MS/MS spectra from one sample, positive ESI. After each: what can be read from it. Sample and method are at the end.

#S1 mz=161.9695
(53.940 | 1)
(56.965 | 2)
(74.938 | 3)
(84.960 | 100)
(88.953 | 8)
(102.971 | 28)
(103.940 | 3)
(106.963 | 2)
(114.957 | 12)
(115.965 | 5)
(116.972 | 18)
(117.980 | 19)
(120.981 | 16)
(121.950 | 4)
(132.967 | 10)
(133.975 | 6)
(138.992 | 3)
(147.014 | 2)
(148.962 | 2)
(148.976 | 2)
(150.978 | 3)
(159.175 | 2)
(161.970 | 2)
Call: Likely inorganic or metal-containing ion. Confidence 0.80. RT = 27.8 min

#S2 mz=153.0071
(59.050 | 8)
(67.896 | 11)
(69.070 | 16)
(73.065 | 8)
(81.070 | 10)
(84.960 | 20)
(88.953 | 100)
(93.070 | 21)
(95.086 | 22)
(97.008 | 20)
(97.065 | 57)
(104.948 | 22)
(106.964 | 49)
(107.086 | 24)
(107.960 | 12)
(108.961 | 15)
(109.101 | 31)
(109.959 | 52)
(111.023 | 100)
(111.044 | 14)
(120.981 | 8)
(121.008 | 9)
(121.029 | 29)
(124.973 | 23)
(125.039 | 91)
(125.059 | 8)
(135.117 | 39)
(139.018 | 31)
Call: Unassigned. RT = 27.8 min

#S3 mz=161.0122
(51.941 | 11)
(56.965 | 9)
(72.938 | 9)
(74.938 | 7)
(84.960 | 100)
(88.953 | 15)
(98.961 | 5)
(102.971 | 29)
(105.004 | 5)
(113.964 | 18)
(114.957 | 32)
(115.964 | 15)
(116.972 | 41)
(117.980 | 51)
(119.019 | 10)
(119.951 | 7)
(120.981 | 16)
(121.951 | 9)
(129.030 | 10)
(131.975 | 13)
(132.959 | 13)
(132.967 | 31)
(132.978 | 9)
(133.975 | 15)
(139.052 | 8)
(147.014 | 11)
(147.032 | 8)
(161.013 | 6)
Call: Likely inorganic or metal-containing ion. Confidence 0.80. RT = 27.8 min

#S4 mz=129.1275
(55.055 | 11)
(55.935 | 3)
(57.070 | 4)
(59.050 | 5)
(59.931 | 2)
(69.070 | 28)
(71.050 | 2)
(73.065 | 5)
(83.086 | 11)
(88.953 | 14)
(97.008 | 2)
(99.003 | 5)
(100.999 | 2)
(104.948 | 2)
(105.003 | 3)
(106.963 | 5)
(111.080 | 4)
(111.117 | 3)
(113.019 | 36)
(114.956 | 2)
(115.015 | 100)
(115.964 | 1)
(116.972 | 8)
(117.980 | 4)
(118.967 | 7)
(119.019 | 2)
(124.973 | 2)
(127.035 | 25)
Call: Main product ions: 83.086 C6H11+, 69.070 C5H9+. Ion C8H17O+, likely [M+H]+ of C8H16O; structure open. Much of the strong signal is not assigned to this ion. RT = 27.8 min

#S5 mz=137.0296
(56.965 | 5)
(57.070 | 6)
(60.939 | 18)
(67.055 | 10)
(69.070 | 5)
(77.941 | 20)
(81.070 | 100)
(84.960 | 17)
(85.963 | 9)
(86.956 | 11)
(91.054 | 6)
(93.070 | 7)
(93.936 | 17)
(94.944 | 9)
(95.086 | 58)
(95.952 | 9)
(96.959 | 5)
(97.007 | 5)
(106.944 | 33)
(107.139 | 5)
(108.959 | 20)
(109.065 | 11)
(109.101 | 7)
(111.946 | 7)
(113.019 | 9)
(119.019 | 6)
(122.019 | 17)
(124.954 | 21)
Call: Small ions: 91.054 C7H7+. RT = 27.8 min

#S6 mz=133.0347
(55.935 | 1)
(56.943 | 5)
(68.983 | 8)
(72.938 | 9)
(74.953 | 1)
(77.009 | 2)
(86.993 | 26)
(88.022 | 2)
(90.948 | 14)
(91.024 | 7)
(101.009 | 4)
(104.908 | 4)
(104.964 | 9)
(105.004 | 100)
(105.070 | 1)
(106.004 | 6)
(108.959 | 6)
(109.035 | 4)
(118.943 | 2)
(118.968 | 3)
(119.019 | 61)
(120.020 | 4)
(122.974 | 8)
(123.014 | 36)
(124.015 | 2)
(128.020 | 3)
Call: Likely magnesium adduct ion: MgC3H9O4+. Confidence 0.97. RT = 27.8 min

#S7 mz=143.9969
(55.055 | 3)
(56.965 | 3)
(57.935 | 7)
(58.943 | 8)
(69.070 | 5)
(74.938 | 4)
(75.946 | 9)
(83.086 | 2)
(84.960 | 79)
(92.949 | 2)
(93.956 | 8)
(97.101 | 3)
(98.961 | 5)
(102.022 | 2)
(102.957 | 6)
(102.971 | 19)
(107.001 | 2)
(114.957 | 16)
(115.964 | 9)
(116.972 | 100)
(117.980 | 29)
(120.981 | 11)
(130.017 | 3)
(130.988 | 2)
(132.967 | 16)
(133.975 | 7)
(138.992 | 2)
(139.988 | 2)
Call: Likely inorganic or metal-containing ion. Confidence 0.80. RT = 27.8 min

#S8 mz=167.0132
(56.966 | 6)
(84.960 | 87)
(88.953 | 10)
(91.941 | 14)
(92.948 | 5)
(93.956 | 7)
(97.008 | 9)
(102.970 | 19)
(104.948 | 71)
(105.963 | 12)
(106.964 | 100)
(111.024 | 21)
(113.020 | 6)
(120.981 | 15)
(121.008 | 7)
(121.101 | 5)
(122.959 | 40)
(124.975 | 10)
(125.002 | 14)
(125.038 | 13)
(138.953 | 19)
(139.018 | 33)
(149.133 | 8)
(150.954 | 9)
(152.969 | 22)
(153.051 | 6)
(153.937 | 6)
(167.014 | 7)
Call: Likely inorganic or metal-containing ion. Confidence 0.80. RT = 27.8 min

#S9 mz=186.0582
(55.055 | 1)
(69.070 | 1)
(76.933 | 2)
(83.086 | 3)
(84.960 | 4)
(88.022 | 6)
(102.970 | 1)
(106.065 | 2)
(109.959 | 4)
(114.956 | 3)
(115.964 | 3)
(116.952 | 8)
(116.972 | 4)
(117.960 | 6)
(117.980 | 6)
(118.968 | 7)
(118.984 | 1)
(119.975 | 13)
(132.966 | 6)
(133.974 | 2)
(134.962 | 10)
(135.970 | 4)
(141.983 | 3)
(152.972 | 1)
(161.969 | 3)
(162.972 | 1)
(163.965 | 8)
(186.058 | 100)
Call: Likely inorganic or metal-containing ion. Confidence 0.80. RT = 27.8 min

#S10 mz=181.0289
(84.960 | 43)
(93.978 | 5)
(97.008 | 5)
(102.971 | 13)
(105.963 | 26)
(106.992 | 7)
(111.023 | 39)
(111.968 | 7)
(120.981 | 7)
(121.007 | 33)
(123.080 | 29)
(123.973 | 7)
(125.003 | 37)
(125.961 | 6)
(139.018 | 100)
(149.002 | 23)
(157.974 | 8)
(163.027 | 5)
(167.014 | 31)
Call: Likely calcium adduct ion: CaC6H9N2O2+. Confidence 0.79. RT = 27.8 min

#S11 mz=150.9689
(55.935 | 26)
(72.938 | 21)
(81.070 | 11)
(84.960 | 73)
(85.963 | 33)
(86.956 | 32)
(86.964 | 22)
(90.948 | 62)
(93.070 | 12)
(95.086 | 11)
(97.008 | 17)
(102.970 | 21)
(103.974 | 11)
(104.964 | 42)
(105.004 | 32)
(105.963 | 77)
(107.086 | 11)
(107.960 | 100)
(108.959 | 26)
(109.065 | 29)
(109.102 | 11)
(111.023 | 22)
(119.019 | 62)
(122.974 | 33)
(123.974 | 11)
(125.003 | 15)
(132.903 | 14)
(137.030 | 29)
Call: Likely inorganic or metal-containing ion. This scan alone may not settle the call. Confidence 0.78. RT = 27.8 min

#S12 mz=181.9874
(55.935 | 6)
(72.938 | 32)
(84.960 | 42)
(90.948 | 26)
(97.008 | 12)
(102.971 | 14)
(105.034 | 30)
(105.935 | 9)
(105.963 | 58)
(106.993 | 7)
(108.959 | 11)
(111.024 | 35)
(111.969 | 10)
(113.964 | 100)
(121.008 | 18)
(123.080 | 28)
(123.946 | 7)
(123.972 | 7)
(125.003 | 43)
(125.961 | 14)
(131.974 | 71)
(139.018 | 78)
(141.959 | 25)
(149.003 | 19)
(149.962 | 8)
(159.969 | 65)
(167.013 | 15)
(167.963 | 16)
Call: Likely inorganic or metal-containing ion. Confidence 0.80. RT = 27.8 min

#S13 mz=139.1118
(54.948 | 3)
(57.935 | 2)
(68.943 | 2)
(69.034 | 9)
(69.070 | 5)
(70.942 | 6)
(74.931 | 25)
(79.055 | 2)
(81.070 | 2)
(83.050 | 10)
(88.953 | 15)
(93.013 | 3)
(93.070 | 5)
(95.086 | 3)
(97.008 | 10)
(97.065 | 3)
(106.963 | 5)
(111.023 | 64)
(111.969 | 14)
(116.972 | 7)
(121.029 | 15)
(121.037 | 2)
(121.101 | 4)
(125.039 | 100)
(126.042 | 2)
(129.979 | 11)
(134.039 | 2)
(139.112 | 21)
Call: Fragment formulas: 83.050 C5H7O+, 69.034 C4H5O+. Ion formula probably C9H15O+. Much of the strong signal is not assigned to this ion. RT = 27.8 min

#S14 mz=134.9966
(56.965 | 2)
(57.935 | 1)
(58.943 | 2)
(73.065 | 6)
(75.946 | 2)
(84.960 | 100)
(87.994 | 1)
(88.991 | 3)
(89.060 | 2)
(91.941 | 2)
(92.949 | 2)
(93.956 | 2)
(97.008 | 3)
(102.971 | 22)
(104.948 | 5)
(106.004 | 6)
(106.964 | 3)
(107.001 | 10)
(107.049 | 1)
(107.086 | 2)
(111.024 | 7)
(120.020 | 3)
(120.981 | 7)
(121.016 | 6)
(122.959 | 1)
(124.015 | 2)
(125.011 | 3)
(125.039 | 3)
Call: Likely metal adduct ion. Confidence 0.83. RT = 27.8 min

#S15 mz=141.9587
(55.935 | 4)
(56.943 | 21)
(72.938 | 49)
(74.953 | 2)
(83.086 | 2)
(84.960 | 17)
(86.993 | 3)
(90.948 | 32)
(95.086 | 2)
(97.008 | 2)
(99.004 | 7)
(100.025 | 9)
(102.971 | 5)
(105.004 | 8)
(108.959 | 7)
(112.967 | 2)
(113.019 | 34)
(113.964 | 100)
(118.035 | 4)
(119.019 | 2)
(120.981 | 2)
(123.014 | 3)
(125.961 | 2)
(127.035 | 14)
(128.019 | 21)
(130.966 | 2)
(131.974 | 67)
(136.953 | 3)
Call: Likely inorganic or metal-containing ion. Confidence 0.65. RT = 27.8 min

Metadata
Organism or sample type: Pavona decussata
MS platform: ThermoTM Q-ExactiveTM mass spectrometer
Preparation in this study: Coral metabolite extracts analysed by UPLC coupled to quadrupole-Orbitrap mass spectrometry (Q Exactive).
Run details: material: coral
Title: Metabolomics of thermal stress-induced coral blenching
